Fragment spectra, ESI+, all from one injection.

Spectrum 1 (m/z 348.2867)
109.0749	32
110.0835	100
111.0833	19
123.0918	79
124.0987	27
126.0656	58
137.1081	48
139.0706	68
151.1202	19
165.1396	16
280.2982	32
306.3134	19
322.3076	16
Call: The ion is C20H39NNaO2+. This ion alone may not settle the call. Retention time: 8.2 min.

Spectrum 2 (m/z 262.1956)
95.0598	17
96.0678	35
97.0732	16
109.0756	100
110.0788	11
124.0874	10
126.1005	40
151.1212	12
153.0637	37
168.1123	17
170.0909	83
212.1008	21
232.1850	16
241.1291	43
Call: Precursor loses CH2O to 232.1850. Retention time: 6.3 min.

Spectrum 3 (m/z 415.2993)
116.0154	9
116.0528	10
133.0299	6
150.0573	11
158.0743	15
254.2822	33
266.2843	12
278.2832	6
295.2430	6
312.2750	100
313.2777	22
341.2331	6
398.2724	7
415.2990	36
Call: Candidate ion formulas, none certain: C22H43N2O3S+, score 0.42. Retention time: 8.7 min.

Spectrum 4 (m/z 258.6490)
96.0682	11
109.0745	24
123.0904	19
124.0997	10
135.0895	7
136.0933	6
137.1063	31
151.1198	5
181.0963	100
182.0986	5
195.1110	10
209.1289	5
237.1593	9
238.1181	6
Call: Unassigned. Retention time: 6.1 min.

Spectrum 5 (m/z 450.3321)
114.0656	13	C4H8N3O+
362.3156	6	C22H40N3O+
376.3316	4
386.3166	9
388.3315	27	C24H42N3O+
389.3365	8
404.3268	11	C24H42N3O2+
405.3393	6
407.3635	16
414.3090	8	C25H40N3O2+
420.3234	16
432.3218	100	C25H42N3O3+
433.3250	29
450.3332	28	C25H44N3O4+ (precursor)
Call: C25H44N3O4+; most likely C25H43N3O4 as [M+H]+. No structure assigned. (p = 0.80). Retention time: 7.8 min.

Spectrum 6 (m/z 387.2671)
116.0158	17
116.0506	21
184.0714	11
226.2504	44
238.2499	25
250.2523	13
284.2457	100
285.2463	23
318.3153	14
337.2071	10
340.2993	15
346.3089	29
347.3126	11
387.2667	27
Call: Candidate ion formulas, none certain: C20H39N2O3S+, score 0.33. Retention time: 8.1 min.

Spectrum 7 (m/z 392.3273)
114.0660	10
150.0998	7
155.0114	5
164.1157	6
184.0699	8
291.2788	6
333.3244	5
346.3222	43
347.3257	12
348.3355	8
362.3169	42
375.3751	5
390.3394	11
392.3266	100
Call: Precursor loses CO2 to 348.3355. Retention time: 7.9 min.

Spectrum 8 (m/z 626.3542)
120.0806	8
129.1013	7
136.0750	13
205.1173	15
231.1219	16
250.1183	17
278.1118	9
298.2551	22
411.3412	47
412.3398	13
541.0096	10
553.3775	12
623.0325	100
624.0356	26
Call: Fragments with one fitting formula: 136.0750 C8H10NO+, 120.0806 C8H10N+. Retention time: 8.3 min.

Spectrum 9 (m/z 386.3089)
88.0222	5
97.1013	6	C7H13+
102.0373	6	C4H8NS+
134.0253	7	C4H8NO2S+
268.2980	31	C18H38N+
294.3150	19	C20H40N+
297.2597	7	C19H37S+
299.2753	26	C19H39S+
323.2758	7	C21H39S+
340.3027	84	C21H42NS+
341.3049	11
368.2995	7
369.2847	5
386.3080	100	C22H44NO2S+ (precursor)
Call: Tentative composition C22H44NO2S+. (p = 0.69). Retention time: 8.3 min.

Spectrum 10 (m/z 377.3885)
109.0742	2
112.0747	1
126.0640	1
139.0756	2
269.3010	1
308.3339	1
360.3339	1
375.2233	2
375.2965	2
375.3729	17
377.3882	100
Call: Candidate ion formulas, none certain: C25H49N2+, score 0.17. Retention time: 8.8 min.

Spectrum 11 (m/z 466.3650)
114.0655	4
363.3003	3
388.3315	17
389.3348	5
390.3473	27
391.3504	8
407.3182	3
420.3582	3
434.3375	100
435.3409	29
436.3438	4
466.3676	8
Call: Precursor loses CH4O to 434.3375. Candidate ion formulas, none certain: C26H48N3O4+, score 0.66. Top candidate: [M+H]+ of C26H47N3O4. If C26H48N3O4+: main product ions: 434.3375 C25H44N3O3+, 114.0655 C4H8N3O+. Retention time: 8.2 min.

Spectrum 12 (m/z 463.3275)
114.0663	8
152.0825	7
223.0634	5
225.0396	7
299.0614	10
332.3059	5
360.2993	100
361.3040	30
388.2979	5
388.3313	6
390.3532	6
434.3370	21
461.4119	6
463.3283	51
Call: Candidate ion formulas, none certain: C25H43N4O4+, score 0.10. Retention time: 8.3 min.

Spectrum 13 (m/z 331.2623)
91.0542	42	C7H7+
93.0694	48	C7H9+
105.0688	50	C8H9+
107.0840	41	C8H11+
119.0844	79	C9H11+
121.1008	43	C9H13+
131.0847	71	C10H11+
133.0996	97	C10H13+
145.0994	77	C11H13+
147.1163	63	C11H15+
159.1164	47	C12H15+
161.1311	39	C12H17+
173.1317	49	C13H17+
331.2627	100	C22H35O2+ (precursor)
Call: C22H35O2+; most likely C22H34O2 as [M+H]+. No structure assigned. (p = 0.78). Retention time: 8.8 min.

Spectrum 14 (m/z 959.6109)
216.0616	5	C5H15NO6P+
308.2938	5	C20H38NO+
339.2887	75
340.2918	17
419.2552	7
462.2976	21
463.3007	6
480.3082	100
481.3115	27
482.3137	4
Call: Tentative composition C46H93N2O14P2+. Likely class: Glycerophospholipids. (p = 0.78). Retention time: 7.2 min.

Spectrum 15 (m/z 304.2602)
91.0539	45	C7H7+
93.0696	76	C7H9+
95.0856	45	C7H11+
105.0691	78	C8H9+
107.0847	72	C8H11+
119.0849	87	C9H11+
121.1004	100	C9H13+
131.0845	48
133.1000	77	C10H13+
135.1161	61	C10H15+
147.1153	92	C11H15+
161.0952	42
161.1312	52	C12H17+
221.1528	44
Call: A weak lead: FA 18:1 amide, C18H35NO, [M+Na]+. This ion alone may not settle the call. (p = 0.59). Retention time: 8.5 min.

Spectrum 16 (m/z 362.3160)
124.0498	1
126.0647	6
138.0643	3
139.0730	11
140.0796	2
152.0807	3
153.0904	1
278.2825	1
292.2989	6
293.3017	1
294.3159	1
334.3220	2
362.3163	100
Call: Candidate ion formulas, none certain: C22H40N3O+, score 0.78. Top candidate: [M+H]+ of C22H39N3O. If C22H40N3O+: fragments: 292.2989 C20H38N+, 278.2825 C19H36N+, 152.0807 C7H10N3O+, 126.0647 C5H8N3O+, 124.0498 C5H6N3O+. Retention time: 7.9 min.

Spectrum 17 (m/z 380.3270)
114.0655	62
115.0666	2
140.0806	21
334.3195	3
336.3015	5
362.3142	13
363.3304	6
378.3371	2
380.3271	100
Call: Precursor loses H2O to 362.3142. Candidate ion formulas, none certain: C22H42N3O2+, score 0.73. Top candidate: [M+H]+ of C22H41N3O2. If C22H42N3O2+: assigned ions: 362.3142 C22H40N3O+, 334.3195 C21H40N3+, 140.0806 C6H10N3O+, 114.0655 C4H8N3O+. Retention time: 7.4 min.

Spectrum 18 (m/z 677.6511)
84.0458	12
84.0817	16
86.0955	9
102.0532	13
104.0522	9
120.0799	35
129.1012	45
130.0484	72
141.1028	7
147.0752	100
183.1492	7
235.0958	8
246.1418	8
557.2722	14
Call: Fragments with one fitting formula: 147.0752 C5H11N2O3+, 130.0484 C5H8NO3+, 120.0799 C8H10N+, 86.0955 C5H12N+. Retention time: 5.0 min.

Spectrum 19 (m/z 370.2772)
81.0703	8	C6H9+
95.0848	14	C7H11+
97.0997	8	C7H13+
107.0861	7
109.1006	11	C8H13+
121.0998	8	C9H13+
123.1161	8	C9H15+
266.2829	90	C18H36N+
267.2859	20
281.2325	8
309.2798	16
324.2703	59	C20H38NS+
325.2768	11
370.2768	100	C21H40NO2S+ (precursor)
Call: C21H40NO2S+; most likely C21H39NO2S as [M+H]+. No structure assigned. Likely class: Carboxylic acids and derivatives. (p = 0.83). Retention time: 8.0 min.
Structure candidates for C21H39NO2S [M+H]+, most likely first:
20% CCCCCCCCC=CCCCCCCCC1NC(C(=O)O)CS1 (in silico)
3% CCCCCC=CCC=CCCCCCCCCNC(CS)C(=O)O
77% none of these

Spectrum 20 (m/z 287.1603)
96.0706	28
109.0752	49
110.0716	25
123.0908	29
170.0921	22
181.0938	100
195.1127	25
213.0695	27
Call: Candidate ion formulas, none certain: C13H23N2O5+, score 0.59. Top candidate: [M+H]+ of C13H22N2O5. If C13H23N2O5+: main product ions: 195.1127 C10H15N2O2+, 123.0908 C7H11N2+, 109.0752 C6H9N2+. Retention time: 6.0 min.

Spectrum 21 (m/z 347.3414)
109.0749	1	C6H9N2+
110.0828	4
123.0902	3	C7H11N2+
124.0952	1
126.0666	1
137.1062	2	C8H13N2+
139.0731	2
280.3007	1
347.3416	100	C23H43N2+ (precursor)
Call: Tentative composition C23H43N2+. (p = 0.85). Retention time: 8.2 min.
Structure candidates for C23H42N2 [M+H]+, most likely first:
11% 3-ethyl-2-octadec-9-enyl-1H-imidazol-3-ium, CCCCCCCCC=CCCCCCCCCc1nccn1CC
4% 2-ethyl-5-[(Z)-octadec-9-enyl]-1H-imidazole, CCCCCCCCC=CCCCCCCCCc1cnc(CC)[nH]1
85% none of these

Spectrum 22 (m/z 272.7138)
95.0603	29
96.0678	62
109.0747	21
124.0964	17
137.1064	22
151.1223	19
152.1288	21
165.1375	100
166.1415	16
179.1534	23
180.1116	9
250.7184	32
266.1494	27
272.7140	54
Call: Unassigned. Retention time: 6.4 min.

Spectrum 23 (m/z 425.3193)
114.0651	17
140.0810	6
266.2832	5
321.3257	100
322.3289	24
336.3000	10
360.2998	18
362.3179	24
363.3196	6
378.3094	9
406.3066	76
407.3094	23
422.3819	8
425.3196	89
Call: Fragments with one fitting formula: 140.0810 C6H10N3O+, 114.0651 C4H8N3O+. Retention time: 7.9 min.

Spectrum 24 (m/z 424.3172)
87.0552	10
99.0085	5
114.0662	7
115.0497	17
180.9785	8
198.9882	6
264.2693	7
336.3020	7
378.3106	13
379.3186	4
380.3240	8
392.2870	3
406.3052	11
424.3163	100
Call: Precursor loses H2O to 406.3052, CO2 to 380.3240, CH2O2 to 378.3106. Candidate ion formulas, none certain: C23H42N3O4+, score 0.88. Top candidate: [M+H]+ of C23H41N3O4. If C23H42N3O4+: assigned ions: 406.3052 C23H40N3O3+, 392.2870 C22H38N3O3+, 380.3240 C22H42N3O2+, 378.3106 C22H40N3O2+, 115.0497 C4H7N2O2+, 114.0662 C4H8N3O+, 87.0552 C3H7N2O+. Retention time: 7.1 min.

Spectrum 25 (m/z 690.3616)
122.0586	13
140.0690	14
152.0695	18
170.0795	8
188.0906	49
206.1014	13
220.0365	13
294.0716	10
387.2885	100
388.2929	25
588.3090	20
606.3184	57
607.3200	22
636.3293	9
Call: Candidate ion formulas, none certain: C40H52NO9+, score 0.17. Retention time: 7.0 min.

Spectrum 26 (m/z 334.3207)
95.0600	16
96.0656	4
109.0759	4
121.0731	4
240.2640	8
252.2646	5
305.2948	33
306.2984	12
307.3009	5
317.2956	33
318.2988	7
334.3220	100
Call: Fragments with one fitting formula: 109.0759 C6H9N2+, 95.0600 C5H7N2+. Retention time: 6.2 min.

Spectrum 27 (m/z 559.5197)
95.0857	18	C7H11+
109.1005	25	C8H13+
114.0910	12	C6H12NO+
123.1154	21	C9H15+
135.1161	13	C10H15+
147.1174	19
161.1308	17	C12H17+
209.1186	14
245.2255	53	C18H29+
263.2370	100
264.2384	23
280.2626	63	C18H34NO+
281.2661	22
419.3518	43
Call: The ion is C36H67N2O2+. (p = 0.97). Retention time: 8.1 min.

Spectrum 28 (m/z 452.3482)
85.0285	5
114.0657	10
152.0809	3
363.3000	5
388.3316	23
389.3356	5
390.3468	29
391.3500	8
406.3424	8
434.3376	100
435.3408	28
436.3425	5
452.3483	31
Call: C25H46N3O4+; most likely C25H45N3O4 as [M+H]+. No structure assigned. Retention time: 8.2 min.

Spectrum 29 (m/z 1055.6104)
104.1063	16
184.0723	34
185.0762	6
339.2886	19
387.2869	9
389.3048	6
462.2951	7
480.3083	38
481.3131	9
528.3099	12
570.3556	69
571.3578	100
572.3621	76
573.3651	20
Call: The ion is C54H93N2O14P2+. This ion alone may not settle the call. Much of the strong signal is not assigned to this ion. Retention time: 7.1 min.

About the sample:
Source given for the study: food metagenome
Instrument: maXis
Method: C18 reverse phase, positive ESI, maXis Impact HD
Material: food
Extract: ethanol-water
Title: GFOP - Food - Plate1-26;28
Repository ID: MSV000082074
